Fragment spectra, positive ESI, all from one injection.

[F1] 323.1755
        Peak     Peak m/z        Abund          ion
           1     225.0799           40
           2     235.0869           40 C15H11N2O+ loss of C5H12O
           3     251.0816          210 C15H11N2O2+ loss of C5H12
           4     252.0893          999 C15H12N2O2+•
           5     253.0941          119
           6     265.0972          222 C16H13N2O2+ loss of C4H10
           7     266.0995           56
           8     282.2790          108
           9     308.1513          171 C19H20N2O2+•
          10     323.1743          648 C20H23N2O2+ (precursor)
-> [M+H]+ of C20H22N2O2; a weak lead is 1-(methylamino)-4-(pentylamino)anthracene-9,10-dione, CCCCCNc1ccc(NC)c2c1C(=O)c1ccccc1C2=O or something close to it. Retention 450 s.
Ranked candidates for C20H22N2O2 [M+H]+: 0.13 1-(methylamino)-4-(pentylamino)anthracene-9,10-dione, CCCCCNc1ccc(NC)c2c1C(=O)c1ccccc1C2=O | 0.87 other

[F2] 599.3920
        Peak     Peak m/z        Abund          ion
           1      73.9220           65
           2     209.1151          999 C10H18NaO3+
           3     268.7177           70
           4     395.9716           67
           5     407.0469           79
           6     413.2684          604
           7     414.2664           99
           8     455.2120           65
           9     585.1489           81
          10     599.3917          432 C34H56NaO7+ (precursor)
-> Ion C34H56NaO7+, likely [M+Na]+ of C34H56O7; structure open. Likely class: Steroids and steroid derivatives. This scan alone may not settle the call. Retention 428 s.

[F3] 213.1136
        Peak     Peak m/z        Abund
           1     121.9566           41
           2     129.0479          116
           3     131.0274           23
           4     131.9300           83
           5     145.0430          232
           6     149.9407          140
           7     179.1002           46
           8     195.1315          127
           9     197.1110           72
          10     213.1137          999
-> Best ion formula, uncertain: C12H13N4+. This ion alone may not settle the call. Retention 710 s.

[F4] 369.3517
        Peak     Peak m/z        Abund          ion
           1      60.0812          197
           2      91.9128          211
           3      95.0858          323     C7H11+
           4     109.1016          233     C8H13+
           5     123.1169          198     C9H15+
           6     135.1171          237    C10H15+
           7     163.1483          167    C12H19+
           8     175.1487          194    C13H19+
           9     189.1638          226    C14H21+
          10     369.3523          999 C27H45+ (precursor)
-> Best ion formula, uncertain: C27H45+. Retention 487 s.

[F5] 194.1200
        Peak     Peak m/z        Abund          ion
           1      58.0657          193     C3H8N+
           2     107.0489           51 C7H7O+ loss of C4H9NO
           3     135.0442          633 C8H7O2+ loss of C3H9N
           4     160.9250           43
           5     194.1176          999 C11H16NO2+ (precursor)
-> Ion C11H16NO2+, likely [M+H]+ of C11H15NO2; structure open. Retention 594 s.
Ranked candidates for C11H15NO2 [M+H]+: 0.18 Butyl 4-aminobenzoate, CCCCOC(=O)c1ccc(N)cc1 | 0.04 pentyl pyridine-4-carboxylate, CCCCCOC(=O)c1ccncc1 | 0.78 other

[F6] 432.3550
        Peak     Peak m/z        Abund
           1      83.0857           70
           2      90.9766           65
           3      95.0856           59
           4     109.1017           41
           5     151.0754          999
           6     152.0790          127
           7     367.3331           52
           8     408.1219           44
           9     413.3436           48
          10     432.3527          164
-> By mass alone: 95.0856 C7H11+, 83.0857 C6H11+. Retention 452 s.

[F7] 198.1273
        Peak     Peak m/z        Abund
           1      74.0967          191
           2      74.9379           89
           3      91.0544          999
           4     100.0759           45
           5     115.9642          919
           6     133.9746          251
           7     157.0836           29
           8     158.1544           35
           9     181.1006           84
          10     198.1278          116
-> Composition C14H16N+; not identified further. Retention 535 s.

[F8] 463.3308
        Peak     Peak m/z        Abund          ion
           1      57.0704           77      C4H9+
           2      67.0919           43
           3     239.0820           82 C14H11N2O2+
           4     251.0821          999 C15H11N2O2+
           5     252.0872           98
           6     350.2010          377 C22H26N2O2+•
           7     351.2054          431
           8     363.2073          998 C23H27N2O2+
           9     364.2103          585
          10     463.3302          894 C30H43N2O2+ (precursor)
-> [M+H]+ of C30H42N2O2; a weak lead is 1,4-bis(octylamino)anthracene-9,10-dione, CCCCCCCCNc1ccc(NCCCCCCCC)c2c1C(=O)c1ccccc1C2=O or something close to it. Retention 594 s.
Ranked candidates for C30H42N2O2 [M+H]+: 0.26 1,4-bis(octylamino)anthracene-9,10-dione, CCCCCCCCNc1ccc(NCCCCCCCC)c2c1C(=O)c1ccccc1C2=O | 0.26 1,4-bis(2-ethylhexylamino)anthracene-9,10-dione, CCCCC(CC)CNc1ccc(NCC(CC)CCCC)c2c1C(=O)c1ccccc1C2=O | 0.48 other

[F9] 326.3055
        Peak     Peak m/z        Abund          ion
           1      66.9458           53
           2      89.0603           69
           3      90.9773           84
           4      95.0858           78     C7H11+
           5     118.9145           58
           6     120.9326           62
           7     266.2862          101
           8     284.2952          999 C18H38NO+ loss of C2H2O
           9     285.2986          134
-> Composition C20H40NO2+; not identified further. This scan alone may not settle the call. Retention 491 s.

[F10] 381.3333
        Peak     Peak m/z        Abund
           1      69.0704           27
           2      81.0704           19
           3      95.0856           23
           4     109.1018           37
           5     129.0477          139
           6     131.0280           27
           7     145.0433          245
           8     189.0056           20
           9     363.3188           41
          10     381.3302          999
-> By mass alone: 109.1018 C8H13+, 95.0856 C7H11+, 81.0704 C6H9+, 69.0704 C5H9+. Retention 475 s.

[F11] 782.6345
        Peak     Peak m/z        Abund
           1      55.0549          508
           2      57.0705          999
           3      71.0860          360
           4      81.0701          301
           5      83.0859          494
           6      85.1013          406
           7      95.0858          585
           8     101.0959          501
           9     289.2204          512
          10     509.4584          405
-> By mass alone: 95.0858 C7H11+, 85.1013 C6H13+, 83.0859 C6H11+, 81.0701 C6H9+, 71.0860 C5H11+, 57.0705 C4H9+, 55.0549 C4H7+. Retention 603 s.

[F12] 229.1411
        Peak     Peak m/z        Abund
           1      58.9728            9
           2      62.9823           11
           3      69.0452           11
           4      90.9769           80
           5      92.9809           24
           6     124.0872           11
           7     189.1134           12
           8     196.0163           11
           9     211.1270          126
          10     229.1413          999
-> By mass alone: 124.0872 C6H10N3+, 69.0452 C3H5N2+. Retention 704 s.

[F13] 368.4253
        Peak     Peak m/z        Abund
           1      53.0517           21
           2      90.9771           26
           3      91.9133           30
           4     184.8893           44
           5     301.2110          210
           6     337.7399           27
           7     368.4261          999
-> Best ion formula, uncertain: C25H54N+. Retention 495 s.

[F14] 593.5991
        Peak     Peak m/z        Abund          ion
           1      64.0596           65
           2      68.9693           59
           3     309.3262          365  C20H41N2+
           4     310.3102          999  C20H40NO+
           5     327.3385          141 C20H43N2O+
-> Likely CCCCCCCCCCCCCCCCCC(=O)NCCNC(=O)CCCCCCCCCCCCCCCCC or a close isomer (C38H76N2O2, [M+H]+). Retention 600 s.
Ranked candidates for C38H76N2O2 [M+H]+: 0.74 CCCCCCCCCCCCCCCCCC(=O)NCCNC(=O)CCCCCCCCCCCCCCCCC | 0.26 other

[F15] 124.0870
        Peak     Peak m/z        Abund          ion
           1      82.9450           12
           2      83.0605           49 C4H7N2+ loss of C2H3N
           3      84.0446           58
           4      84.0556           10 C3H6N3+ loss of C3H4
           5      96.0447            7
           6     107.0604           37 C6H7N2+ loss of NH3
           7     124.0871          999 C6H10N3+ (precursor)
-> Composition C6H10N3+; not identified further. Likely class: Diazines. Retention 564 s.

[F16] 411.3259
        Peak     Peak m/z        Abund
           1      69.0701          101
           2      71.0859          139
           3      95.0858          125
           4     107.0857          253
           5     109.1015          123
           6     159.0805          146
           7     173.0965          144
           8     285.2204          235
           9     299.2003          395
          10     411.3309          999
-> Tentative formulas, best first: C28H43O2+ (84% of fragment height). Assuming C28H43O2+: assigned ions: 299.2003 C20H27O2+, 285.2204 C20H29O+, 173.0965 C12H13O+, 159.0805 C11H11O+, 109.1015 C8H13+, 107.0857 C8H11+, 95.0858 C7H11+, 71.0859 C5H11+, 69.0701 C5H9+. Retention 453 s.

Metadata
Organism or sample type: Rattus norvegicus
Instrument: Q Exactive
Study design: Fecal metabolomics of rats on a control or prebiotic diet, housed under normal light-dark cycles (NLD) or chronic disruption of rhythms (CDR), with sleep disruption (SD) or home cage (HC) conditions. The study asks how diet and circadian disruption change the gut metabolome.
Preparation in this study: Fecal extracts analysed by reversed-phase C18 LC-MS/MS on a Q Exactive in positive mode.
Sample metadata: material: feces; treatment: prebiotic diet; setting: chronic disruption of rhythms
Study: ONR Primary - Rat - fecal
Keywords: ONR, Stool, metabolomics, sleep, GNPS
